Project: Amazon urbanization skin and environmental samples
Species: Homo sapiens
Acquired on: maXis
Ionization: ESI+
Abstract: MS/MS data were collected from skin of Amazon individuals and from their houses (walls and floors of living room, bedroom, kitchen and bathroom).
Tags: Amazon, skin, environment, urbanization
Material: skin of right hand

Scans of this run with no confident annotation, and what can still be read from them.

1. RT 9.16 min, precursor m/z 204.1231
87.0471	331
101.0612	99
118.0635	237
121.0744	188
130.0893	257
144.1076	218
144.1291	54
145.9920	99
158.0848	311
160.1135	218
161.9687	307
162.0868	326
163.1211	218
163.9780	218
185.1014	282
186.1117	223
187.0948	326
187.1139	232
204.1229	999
Tentative composition C9H18NO4+.

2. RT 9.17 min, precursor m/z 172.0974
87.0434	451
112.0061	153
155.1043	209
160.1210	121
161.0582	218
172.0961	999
Tentative composition C8H14NO3+.

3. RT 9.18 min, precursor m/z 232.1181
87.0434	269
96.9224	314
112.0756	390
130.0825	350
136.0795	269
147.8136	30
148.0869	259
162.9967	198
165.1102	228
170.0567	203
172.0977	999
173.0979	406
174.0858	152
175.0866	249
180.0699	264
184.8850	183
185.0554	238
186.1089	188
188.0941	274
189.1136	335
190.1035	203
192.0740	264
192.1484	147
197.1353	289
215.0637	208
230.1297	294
C10H18NO5+; most likely C10H17NO5 as [M+H]+. No structure assigned. Some main peaks are unassigned, so the spectrum may be mixed.

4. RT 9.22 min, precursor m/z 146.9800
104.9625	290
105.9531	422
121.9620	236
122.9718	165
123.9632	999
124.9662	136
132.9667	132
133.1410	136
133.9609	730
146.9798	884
Reads as inorganic or metal-containing ion. Estimated probability 0.80.

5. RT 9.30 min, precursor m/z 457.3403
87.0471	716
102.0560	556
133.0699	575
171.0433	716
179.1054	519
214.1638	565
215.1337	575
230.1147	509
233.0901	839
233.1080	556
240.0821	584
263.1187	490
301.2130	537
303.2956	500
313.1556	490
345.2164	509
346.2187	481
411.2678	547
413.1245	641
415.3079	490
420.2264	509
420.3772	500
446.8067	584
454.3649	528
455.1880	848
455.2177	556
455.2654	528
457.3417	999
Tentative composition C24H51NaO4P+. A better scan would help confirm this. Some main peaks are unassigned, so the spectrum may be mixed.

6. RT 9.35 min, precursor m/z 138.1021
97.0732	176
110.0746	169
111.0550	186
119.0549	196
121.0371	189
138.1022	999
Tentative composition C7H12N3+.

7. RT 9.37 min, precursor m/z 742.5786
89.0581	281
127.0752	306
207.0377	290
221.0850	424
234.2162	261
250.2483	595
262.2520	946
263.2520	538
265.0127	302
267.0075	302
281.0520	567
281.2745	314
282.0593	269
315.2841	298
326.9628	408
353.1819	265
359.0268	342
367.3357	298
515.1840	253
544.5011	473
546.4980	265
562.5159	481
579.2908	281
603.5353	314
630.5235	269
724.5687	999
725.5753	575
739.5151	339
Precursor loses H2O to 724.5687, C6H12O6 to 562.5159. No confident formula. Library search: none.

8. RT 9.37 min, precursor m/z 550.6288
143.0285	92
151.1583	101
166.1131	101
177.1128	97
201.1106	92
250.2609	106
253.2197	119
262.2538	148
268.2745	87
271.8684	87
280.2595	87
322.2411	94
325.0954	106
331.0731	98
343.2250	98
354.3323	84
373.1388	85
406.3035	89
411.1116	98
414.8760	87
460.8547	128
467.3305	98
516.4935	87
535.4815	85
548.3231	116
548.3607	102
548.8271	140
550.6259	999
Tentative composition C38H80N+.

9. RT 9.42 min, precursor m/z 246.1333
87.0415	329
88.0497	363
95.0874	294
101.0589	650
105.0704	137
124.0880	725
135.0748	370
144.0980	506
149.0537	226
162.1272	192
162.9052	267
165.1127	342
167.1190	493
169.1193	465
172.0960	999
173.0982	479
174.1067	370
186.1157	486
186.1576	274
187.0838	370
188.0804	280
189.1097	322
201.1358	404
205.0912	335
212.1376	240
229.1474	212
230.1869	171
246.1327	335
Tentative composition C11H20NO5+.

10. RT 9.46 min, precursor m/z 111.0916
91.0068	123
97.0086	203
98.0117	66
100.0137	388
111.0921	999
Tentative composition C6H11N2+.

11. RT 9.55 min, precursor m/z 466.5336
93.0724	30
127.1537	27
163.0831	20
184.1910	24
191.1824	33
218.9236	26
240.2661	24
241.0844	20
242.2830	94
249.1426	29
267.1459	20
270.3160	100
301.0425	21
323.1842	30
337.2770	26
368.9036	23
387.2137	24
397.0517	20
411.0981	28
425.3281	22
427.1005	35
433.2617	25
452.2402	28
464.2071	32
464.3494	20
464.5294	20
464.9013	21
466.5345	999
Composition C32H68N+; not identified further.

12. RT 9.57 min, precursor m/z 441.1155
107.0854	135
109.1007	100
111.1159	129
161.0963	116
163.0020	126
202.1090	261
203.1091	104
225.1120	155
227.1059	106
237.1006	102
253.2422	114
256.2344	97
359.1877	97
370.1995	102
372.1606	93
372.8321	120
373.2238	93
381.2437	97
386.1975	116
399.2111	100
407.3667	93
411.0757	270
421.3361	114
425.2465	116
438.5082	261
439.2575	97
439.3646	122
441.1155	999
Tentative composition C21H22NaO9+.

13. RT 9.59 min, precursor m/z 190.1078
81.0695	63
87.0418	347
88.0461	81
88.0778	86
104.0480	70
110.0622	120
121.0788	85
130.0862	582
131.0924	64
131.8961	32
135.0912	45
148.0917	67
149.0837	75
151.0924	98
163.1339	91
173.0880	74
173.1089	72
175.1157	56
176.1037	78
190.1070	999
Composition C8H16NO4+; not identified further.

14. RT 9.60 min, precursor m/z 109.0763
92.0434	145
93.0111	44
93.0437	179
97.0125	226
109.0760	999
Tentative composition C6H9N2+.

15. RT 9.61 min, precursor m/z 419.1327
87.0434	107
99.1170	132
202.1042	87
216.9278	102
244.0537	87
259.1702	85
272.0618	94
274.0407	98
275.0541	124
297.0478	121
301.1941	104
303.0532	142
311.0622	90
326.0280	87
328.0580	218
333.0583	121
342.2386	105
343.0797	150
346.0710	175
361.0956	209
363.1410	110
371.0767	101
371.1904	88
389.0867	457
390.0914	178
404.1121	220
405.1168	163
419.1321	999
C21H23O9+; most likely C21H22O9 as [M+H]+. No structure assigned.

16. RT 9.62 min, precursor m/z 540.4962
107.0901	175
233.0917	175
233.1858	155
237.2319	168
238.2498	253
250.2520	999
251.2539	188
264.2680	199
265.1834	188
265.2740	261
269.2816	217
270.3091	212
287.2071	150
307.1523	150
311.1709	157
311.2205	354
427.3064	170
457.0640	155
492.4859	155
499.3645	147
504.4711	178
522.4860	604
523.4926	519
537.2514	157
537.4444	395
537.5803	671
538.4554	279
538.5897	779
Tentative composition C33H66NO4+. Some main peaks are unassigned, so the spectrum may be mixed.

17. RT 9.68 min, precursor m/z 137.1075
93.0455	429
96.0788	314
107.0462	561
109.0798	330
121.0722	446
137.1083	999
Tentative composition C8H13N2+.

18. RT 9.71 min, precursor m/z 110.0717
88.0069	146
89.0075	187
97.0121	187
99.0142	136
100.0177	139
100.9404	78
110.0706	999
Tentative composition C5H8N3+. The call may need more than this one scan.

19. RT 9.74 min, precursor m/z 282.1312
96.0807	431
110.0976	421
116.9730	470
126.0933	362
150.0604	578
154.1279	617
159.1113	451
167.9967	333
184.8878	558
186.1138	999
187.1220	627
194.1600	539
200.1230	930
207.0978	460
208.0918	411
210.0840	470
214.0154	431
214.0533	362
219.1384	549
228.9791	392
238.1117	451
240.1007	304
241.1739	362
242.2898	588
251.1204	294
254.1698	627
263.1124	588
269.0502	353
Precursor loses C2H5NO2 to 207.0978. By mass alone: 110.0976 C7H12N+, 96.0807 C6H10N+. No confident formula. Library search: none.
